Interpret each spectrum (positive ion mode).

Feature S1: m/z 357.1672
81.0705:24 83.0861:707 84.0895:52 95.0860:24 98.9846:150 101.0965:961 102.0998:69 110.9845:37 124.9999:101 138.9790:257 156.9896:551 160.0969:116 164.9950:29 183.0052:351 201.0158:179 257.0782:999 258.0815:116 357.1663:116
C14H30O8P+; most likely C14H29O8P as [M+H]+. No structure assigned. (p = 0.82). Observed at 4.2 min.
Annotated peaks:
  83.0861 C6H11+
  98.9846 H4O4P+
  101.0965 C6H13O+
  124.9999 C2H6O4P+
  138.9790 C2H4O5P+
  156.9896 C2H6O6P+
  183.0052 C4H8O6P+
  201.0158 C4H10O7P+
  257.0782 C8H18O7P+
  357.1663 C14H30O8P+ (precursor)

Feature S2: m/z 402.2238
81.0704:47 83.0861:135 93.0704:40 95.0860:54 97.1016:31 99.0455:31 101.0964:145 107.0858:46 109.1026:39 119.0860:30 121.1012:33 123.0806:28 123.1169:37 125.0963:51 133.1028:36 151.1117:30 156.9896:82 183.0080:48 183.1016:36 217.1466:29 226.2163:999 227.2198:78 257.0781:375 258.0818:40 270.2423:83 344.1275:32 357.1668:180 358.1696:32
Precursor loses C2H7N to 357.1668. Small ions: 125.0963 C8H13O+, 101.0964 C6H13O+, 95.0860 C7H11+, 83.0861 C6H11+. Formula: undetermined. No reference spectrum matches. Observed at 4.2 min.

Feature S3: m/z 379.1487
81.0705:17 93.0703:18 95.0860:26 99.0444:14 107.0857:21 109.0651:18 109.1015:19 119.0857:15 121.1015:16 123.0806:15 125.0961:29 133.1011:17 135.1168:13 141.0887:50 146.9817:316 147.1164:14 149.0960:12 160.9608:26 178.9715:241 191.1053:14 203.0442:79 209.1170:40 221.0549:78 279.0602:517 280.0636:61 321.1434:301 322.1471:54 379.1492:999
C14H29NaO8P+; most likely C14H29O8P as [M+Na]+. No structure assigned. (p = 0.83). Observed at 4.2 min.
Candidates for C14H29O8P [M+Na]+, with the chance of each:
  CCCCOCCOP(=O)(OCCOCCCC)OCC(=O)O (in silico): 15%
  2-bis(hexylperoxy)phosphoryloxyacetic acid, CCCCCCOOP(=O)(OCC(=O)O)OOCCCCCC: 3%
  none of these: 82%
Annotated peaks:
  95.0860 C7H11+
  125.0961 C8H13O+
  141.0887 C6H14NaO2+
  146.9817 C2H5NaO4P+
  160.9608 C2H3NaO5P+
  178.9715 C2H5NaO6P+
  203.0442 C6H13NaO4P+
  209.1170 C12H17O3+
  221.0549 C6H15NaO5P+
  279.0602 C8H17NaO7P+
  321.1434 C12H27NaO6P+ loss of C2H2O2
  379.1492 C14H29NaO8P+ (precursor)

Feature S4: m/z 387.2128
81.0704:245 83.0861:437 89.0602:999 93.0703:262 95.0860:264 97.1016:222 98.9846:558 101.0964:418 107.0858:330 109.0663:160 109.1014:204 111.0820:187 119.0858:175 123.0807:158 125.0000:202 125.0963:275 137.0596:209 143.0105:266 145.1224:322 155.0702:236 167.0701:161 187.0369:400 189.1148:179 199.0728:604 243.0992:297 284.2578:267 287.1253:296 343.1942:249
Small ions: 155.0702 C8H11O3+, 145.1224 C8H17O2+, 125.0963 C8H13O+, 123.0807 C8H11O+, 119.0858 C9H11+, 109.1014 C8H13+, 107.0858 C8H11+, 101.0964 C6H13O+, 97.1016 C7H13+, 95.0860 C7H11+, 93.0703 C7H9+, 89.0602 C4H9O2+, 83.0861 C6H11+, 81.0704 C6H9+. Often a marker: 89.0602 (polyethylene glycol unit); isomers are possible. Formula: undetermined. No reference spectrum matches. Observed at 4.2 min.

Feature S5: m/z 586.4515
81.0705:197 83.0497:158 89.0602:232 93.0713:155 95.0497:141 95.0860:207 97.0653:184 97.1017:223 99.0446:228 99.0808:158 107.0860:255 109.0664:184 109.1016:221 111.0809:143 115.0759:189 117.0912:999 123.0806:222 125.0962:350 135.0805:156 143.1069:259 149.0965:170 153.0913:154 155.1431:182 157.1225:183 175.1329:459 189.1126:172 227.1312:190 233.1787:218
Tentative composition C29H64NO10+. The call may need more than this one scan. (p = 0.60). Observed at 4.3 min.
Candidates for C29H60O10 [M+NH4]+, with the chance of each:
  CCOCC(C)OCC(C)OCC(C)OCC(C)OCC(C)OCC(C)OCC(C)OCC(C)OCC(C)O: 19%
  CCOC(C)COC(C)COC(C)COC(C)COC(C)COC(C)COC(C)COC(C)COC(C)CO: 14%
  none of these: 67%
Annotated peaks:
  81.0705 C6H9+
  83.0497 C5H7O+
  89.0602 C4H9O2+
  95.0497 C6H7O+
  95.0860 C7H11+
  97.0653 C6H9O+
  97.1017 C7H13+
  99.0446 C5H7O2+
  99.0808 C6H11O+
  107.0860 C8H11+
  109.1016 C8H13+
  111.0809 C7H11O+
  115.0759 C6H11O2+
  117.0912 C6H13O2+
  123.0806 C8H11O+
  125.0962 C8H13O+
  135.0805 C9H11O+
  143.1069 C8H15O2+
  149.0965 C10H13O+
  153.0913 C9H13O2+
  155.1431 C10H19O+
  157.1225 C9H17O2+
  175.1329 C9H19O3+
  189.1126 C9H17O4+
  227.1312 C15H17NO+•

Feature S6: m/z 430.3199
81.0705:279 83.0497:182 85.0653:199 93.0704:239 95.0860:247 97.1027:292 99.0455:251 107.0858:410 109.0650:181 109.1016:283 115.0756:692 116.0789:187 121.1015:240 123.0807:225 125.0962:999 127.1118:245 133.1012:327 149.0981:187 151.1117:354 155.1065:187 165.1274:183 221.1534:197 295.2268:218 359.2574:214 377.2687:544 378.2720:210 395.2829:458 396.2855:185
Precursor loses H2O + NH3 to 395.2829. Small ions: 165.1274 C11H17O+, 155.1065 C9H15O2+, 151.1117 C10H15O+, 127.1118 C8H15O+, 125.0962 C8H13O+, 123.0807 C8H11O+, 121.1015 C9H13+, 115.0756 C6H11O2+, 109.1016 C8H13+, 109.0650 C7H9O+, 107.0858 C8H11+, 95.0860 C7H11+, 93.0704 C7H9+, 85.0653 C5H9O+, 83.0497 C5H7O+, 81.0705 C6H9+. Formula: undetermined. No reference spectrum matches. Observed at 4.3 min.

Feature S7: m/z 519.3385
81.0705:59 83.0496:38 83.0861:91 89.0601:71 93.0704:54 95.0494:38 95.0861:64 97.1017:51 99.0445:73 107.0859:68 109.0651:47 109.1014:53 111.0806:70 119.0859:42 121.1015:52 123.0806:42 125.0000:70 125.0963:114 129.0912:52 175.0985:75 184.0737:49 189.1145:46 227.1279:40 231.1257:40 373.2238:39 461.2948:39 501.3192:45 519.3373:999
Small ions: 129.0912 C7H13O2+, 125.0963 C8H13O+, 123.0806 C8H11O+, 121.1015 C9H13+, 119.0859 C9H11+, 111.0806 C7H11O+, 109.1014 C8H13+, 109.0651 C7H9O+, 107.0859 C8H11+, 99.0445 C5H7O2+, 97.1017 C7H13+, 95.0861 C7H11+, 95.0494 C6H7O+, 93.0704 C7H9+, 89.0601 C4H9O2+, 83.0861 C6H11+, 83.0496 C5H7O+, 81.0705 C6H9+. Often a marker: 89.0601 (polyethylene glycol unit); isomers are possible. Formula: undetermined. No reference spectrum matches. Observed at 4.3 min.

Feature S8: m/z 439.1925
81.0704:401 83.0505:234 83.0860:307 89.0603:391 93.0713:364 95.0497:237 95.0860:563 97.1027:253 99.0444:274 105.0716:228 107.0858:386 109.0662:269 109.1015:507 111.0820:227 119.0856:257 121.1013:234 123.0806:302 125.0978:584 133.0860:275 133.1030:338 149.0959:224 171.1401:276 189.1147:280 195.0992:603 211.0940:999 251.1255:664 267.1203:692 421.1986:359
Small ions: 149.0959 C10H13O+, 123.0806 C8H11O+, 121.1013 C9H13+, 119.0856 C9H11+, 109.1015 C8H13+, 107.0858 C8H11+, 99.0444 C5H7O2+, 95.0860 C7H11+, 95.0497 C6H7O+, 89.0603 C4H9O2+, 83.0860 C6H11+, 81.0704 C6H9+. Often a marker: 89.0603 (polyethylene glycol unit); isomers are possible. Formula: undetermined. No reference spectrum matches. Observed at 4.3 min.

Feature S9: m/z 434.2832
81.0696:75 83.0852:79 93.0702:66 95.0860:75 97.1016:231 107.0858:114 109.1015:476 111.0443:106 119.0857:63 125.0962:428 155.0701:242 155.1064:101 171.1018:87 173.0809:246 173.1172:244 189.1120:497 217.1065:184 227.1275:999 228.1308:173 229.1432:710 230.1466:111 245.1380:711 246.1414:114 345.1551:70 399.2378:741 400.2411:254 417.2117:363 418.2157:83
Small ions: 173.1172 C9H17O3+, 171.1018 C9H15O3+, 155.0701 C8H11O3+, 125.0962 C8H13O+, 119.0857 C9H11+, 111.0443 C6H7O2+, 109.1015 C8H13+, 107.0858 C8H11+, 97.1016 C7H13+, 95.0860 C7H11+, 93.0702 C7H9+, 83.0852 C6H11+, 81.0696 C6H9+. Formula: undetermined. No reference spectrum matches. Observed at 4.3 min.

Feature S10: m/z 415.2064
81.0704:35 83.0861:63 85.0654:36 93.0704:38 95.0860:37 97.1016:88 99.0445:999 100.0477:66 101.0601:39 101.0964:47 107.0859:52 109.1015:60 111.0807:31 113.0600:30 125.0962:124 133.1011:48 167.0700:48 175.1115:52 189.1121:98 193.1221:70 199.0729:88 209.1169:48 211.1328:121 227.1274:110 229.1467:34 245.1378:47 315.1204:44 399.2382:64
Small ions: 125.0962 C8H13O+, 109.1015 C8H13+, 107.0859 C8H11+, 99.0445 C5H7O2+, 97.1016 C7H13+, 83.0861 C6H11+. Formula: undetermined. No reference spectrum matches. Observed at 4.3 min.

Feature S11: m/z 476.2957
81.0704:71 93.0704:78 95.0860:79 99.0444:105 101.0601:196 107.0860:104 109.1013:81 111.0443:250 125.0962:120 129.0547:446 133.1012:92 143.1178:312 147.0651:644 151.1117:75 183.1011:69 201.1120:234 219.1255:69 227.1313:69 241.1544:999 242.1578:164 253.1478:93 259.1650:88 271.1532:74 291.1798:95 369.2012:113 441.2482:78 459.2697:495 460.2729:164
Precursor loses NH3 to 459.2697. Ranked ion formulas (unconfirmed): C22H42N3O8+ 0.85. If C22H42N3O8+: peaks explained: 459.2697 C22H39N2O8+, 291.1798 C14H27O6+, 259.1650 C12H23N2O4+, 241.1544 C12H21N2O3+, 201.1120 C10H17O4+, 183.1011 C10H15O3+, 151.1117 C10H15O+, 147.0651 C6H11O4+, 143.1178 C7H15N2O+, 129.0547 C6H9O3+, 125.0962 C8H13O+, 111.0443 C6H7O2+, 109.1013 C8H13+, 107.0860 C8H11+, 101.0601 C5H9O2+, 99.0444 C5H7O2+, 95.0860 C7H11+, 93.0704 C7H9+, 81.0704 C6H9+. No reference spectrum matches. Observed at 4.4 min.

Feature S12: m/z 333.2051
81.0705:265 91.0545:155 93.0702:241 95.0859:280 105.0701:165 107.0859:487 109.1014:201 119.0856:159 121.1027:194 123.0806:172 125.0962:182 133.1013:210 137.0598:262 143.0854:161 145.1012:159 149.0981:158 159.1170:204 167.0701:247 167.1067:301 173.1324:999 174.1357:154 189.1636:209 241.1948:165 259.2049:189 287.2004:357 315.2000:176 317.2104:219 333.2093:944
Precursor loses CH2O2 to 287.2004, C2H2O3 to 259.2049. Ranked ion formulas (unconfirmed): C20H29O4+ 0.89. If C20H29O4+: main product ions: 287.2004 C19H27O2+, 259.2049 C18H27O+, 241.1948 C18H25+, 189.1636 C14H21+, 173.1324 C13H17+, 167.1067 C10H15O2+, 167.0701 C9H11O3+, 159.1170 C12H15+, 145.1012 C11H13+, 143.0854 C11H11+, 137.0598 C8H9O2+, 125.0962 C8H13O+, 123.0806 C8H11O+, 119.0856 C9H11+, 109.1014 C8H13+, 107.0859 C8H11+, 105.0701 C8H9+, 95.0859 C7H11+, 93.0702 C7H9+, 91.0545 C7H7+, 81.0705 C6H9+. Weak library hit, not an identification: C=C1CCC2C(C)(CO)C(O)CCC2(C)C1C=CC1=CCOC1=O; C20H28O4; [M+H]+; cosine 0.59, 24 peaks. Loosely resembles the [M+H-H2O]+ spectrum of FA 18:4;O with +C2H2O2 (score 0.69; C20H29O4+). Observed at 4.4 min.

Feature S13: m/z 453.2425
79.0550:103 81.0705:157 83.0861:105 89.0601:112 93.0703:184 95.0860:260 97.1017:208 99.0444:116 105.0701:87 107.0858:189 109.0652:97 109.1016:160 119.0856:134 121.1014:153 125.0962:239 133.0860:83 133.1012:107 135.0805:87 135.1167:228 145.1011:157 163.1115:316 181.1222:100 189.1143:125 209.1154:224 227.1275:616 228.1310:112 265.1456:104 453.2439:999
The ion at 227.1275 would be the monomer if this is a proton-bound dimer. Small ions: 145.1011 C11H13+, 135.1167 C10H15+, 135.0805 C9H11O+, 125.0962 C8H13O+, 121.1014 C9H13+, 119.0856 C9H11+, 109.1016 C8H13+, 109.0652 C7H9O+, 107.0858 C8H11+, 105.0701 C8H9+, 99.0444 C5H7O2+, 97.1017 C7H13+, 95.0860 C7H11+, 93.0703 C7H9+, 89.0601 C4H9O2+, 83.0861 C6H11+, 81.0705 C6H9+. Often a marker: 89.0601 (polyethylene glycol unit); isomers are possible. Formula: undetermined. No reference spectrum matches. Observed at 4.4 min.

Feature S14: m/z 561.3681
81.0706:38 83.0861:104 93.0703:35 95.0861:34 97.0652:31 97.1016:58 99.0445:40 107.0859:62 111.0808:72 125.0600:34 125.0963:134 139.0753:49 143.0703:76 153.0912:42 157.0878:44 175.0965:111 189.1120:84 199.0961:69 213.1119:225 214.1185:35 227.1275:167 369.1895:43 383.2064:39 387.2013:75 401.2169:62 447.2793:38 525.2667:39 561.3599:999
Small ions: 143.0703 C7H11O3+, 125.0963 C8H13O+, 125.0600 C7H9O2+, 111.0808 C7H11O+, 107.0859 C8H11+, 99.0445 C5H7O2+, 97.1016 C7H13+, 97.0652 C6H9O+, 95.0861 C7H11+, 93.0703 C7H9+, 83.0861 C6H11+, 81.0706 C6H9+. Formula: undetermined. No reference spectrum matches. Observed at 4.4 min.

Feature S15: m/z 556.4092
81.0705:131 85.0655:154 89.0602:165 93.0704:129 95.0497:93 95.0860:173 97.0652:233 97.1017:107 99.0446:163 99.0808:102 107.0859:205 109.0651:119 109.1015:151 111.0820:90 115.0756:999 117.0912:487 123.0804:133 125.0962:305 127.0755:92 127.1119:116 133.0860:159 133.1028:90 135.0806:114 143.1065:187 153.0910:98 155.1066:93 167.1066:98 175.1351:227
Small ions: 155.1066 C9H15O2+, 143.1065 C8H15O2+, 135.0806 C9H11O+, 127.1119 C8H15O+, 127.0755 C7H11O2+, 125.0962 C8H13O+, 123.0804 C8H11O+, 117.0912 C6H13O2+, 115.0756 C6H11O2+, 109.1015 C8H13+, 109.0651 C7H9O+, 107.0859 C8H11+, 99.0808 C6H11O+, 99.0446 C5H7O2+, 97.1017 C7H13+, 97.0652 C6H9O+, 95.0860 C7H11+, 95.0497 C6H7O+, 93.0704 C7H9+, 89.0602 C4H9O2+, 85.0655 C5H9O+, 81.0705 C6H9+. Often a marker: 89.0602 (polyethylene glycol unit); isomers are possible. Formula: undetermined. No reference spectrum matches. Observed at 4.4 min.

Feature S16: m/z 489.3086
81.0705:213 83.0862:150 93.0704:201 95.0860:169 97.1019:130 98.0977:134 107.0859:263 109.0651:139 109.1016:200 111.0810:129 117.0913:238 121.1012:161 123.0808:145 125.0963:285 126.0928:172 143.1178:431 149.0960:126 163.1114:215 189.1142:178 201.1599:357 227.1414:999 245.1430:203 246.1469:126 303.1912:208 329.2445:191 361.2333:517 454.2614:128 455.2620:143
Small ions: 149.0960 C10H13O+, 143.1178 C7H15N2O+, 125.0963 C8H13O+, 123.0808 C8H11O+, 121.1012 C9H13+, 117.0913 C6H13O2+, 111.0810 C7H11O+, 109.1016 C8H13+, 109.0651 C7H9O+, 107.0859 C8H11+, 97.1019 C7H13+, 95.0860 C7H11+, 93.0704 C7H9+, 83.0862 C6H11+, 81.0705 C6H9+. Formula: undetermined. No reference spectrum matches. Observed at 4.4 min.

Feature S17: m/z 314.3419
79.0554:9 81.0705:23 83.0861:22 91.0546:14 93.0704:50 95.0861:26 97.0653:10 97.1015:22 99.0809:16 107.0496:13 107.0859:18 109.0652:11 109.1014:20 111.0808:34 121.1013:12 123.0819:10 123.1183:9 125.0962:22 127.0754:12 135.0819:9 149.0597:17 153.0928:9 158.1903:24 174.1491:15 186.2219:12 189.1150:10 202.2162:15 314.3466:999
Ranked ion formulas (unconfirmed): C20H44NO+ 0.78. If right, neutral C20H43NO, [M+H]+. If C20H44NO+: assigned ions: 202.2162 C12H28NO+, 186.2219 C12H28N+, 158.1903 C10H24N+, 109.1014 C8H13+, 99.0809 C6H11O+, 97.1015 C7H13+, 95.0861 C7H11+, 83.0861 C6H11+, 81.0705 C6H9+. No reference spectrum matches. Observed at 4.4 min.

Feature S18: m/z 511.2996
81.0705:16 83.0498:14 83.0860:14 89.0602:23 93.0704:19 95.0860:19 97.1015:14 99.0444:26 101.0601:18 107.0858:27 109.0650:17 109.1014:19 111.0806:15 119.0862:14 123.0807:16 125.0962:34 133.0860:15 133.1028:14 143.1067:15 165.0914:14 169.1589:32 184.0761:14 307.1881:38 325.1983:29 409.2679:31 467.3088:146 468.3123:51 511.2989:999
Small ions: 169.1589 C11H21O+, 165.0914 C10H13O2+, 143.1067 C8H15O2+, 125.0962 C8H13O+, 123.0807 C8H11O+, 119.0862 C9H11+, 111.0806 C7H11O+, 109.1014 C8H13+, 109.0650 C7H9O+, 107.0858 C8H11+, 101.0601 C5H9O2+, 99.0444 C5H7O2+, 97.1015 C7H13+, 95.0860 C7H11+, 93.0704 C7H9+, 89.0602 C4H9O2+, 83.0860 C6H11+, 83.0498 C5H7O+, 81.0705 C6H9+. Often a marker: 89.0602 (polyethylene glycol unit); isomers are possible. Formula: undetermined. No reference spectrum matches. Observed at 4.4 min.

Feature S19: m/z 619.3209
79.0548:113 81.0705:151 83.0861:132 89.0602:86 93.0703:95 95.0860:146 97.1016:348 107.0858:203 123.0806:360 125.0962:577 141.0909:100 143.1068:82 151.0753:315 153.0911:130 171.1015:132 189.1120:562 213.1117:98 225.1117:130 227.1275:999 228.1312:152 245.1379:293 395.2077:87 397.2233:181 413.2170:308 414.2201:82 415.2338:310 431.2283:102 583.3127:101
Tentative composition C32H47N2O10+. The call may need more than this one scan. (p = 0.62). Observed at 4.4 min.
Candidates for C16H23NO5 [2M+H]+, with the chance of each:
  COC(=O)C1(C(O)C2C=CCCC2)NC(=O)C2CCOC21C: 27%
  CN1C(=O)C(CCO)C2(C)OC(=O)C12C(O)C1C=CCCC1: 3%
  none of these: 70%
Annotated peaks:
  79.0548 C6H7+
  81.0705 C6H9+
  83.0861 C6H11+
  89.0602 C4H9O2+
  93.0703 C7H9+
  95.0860 C7H11+
  97.1016 C7H13+
  107.0858 C8H11+
  123.0806 C8H11O+
  125.0962 C8H13O+
  141.0909 C8H13O2+
  143.1068 C8H15O2+
  151.0753 C9H11O2+
  153.0911 C9H13O2+
  171.1015 C9H15O3+
  189.1120 C9H17O4+
  213.1117 C11H17O4+
  225.1117 C12H17O4+
  227.1275 C12H19O4+
  245.1379 C12H21O5+
  395.2077 C21H31O7+
  397.2233 C21H33O7+
  413.2170 C21H33O8+
  415.2338 C21H35O8+
  431.2283 C21H35O9+

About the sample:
Organism: Homo sapiens
Acquired on: Q Exactive
Preparation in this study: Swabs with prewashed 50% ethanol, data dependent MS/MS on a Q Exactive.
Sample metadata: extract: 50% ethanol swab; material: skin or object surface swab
Title: MS Group 4 Person 4.1 through 4.4
Repository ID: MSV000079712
